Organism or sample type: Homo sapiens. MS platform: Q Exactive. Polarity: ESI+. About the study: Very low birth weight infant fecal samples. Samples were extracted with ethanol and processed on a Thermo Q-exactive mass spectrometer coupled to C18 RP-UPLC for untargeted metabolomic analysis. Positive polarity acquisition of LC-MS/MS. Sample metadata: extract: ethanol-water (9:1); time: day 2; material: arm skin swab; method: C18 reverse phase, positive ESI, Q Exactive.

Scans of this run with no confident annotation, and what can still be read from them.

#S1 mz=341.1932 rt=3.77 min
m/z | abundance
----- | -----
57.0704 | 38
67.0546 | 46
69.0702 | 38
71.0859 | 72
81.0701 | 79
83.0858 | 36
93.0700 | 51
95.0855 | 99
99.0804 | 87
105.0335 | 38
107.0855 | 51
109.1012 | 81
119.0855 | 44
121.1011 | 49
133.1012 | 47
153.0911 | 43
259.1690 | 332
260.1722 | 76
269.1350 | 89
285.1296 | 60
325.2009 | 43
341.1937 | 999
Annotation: Best ion formula, uncertain: C18H29O6+. This spectrum alone may not be enough to confirm it. Estimated probability 0.54.

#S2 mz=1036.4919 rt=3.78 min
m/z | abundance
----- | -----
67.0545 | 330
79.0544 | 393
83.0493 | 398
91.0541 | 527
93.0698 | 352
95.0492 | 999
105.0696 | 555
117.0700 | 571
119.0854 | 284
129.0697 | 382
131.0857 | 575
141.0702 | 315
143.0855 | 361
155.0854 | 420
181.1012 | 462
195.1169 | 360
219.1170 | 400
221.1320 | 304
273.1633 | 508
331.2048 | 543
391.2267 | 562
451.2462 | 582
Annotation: Low-mass fragments fit 155.0854 C12H11+, 143.0855 C11H11+, 131.0857 C10H11+, 129.0697 C10H9+, 117.0700 C9H9+, 105.0696 C8H9+, 91.0541 C7H7+, 79.0544 C6H7+. Possible markers: 91.0541 (benzyl or tropylium).

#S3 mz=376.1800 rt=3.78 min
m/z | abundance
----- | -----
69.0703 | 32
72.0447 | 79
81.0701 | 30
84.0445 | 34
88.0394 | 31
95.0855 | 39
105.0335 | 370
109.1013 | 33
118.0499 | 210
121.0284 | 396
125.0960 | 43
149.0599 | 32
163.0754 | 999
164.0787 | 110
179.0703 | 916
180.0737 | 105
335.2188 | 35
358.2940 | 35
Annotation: Low-mass fragments fit 118.0499 C4H8NO3+, 72.0447 C3H6NO+.
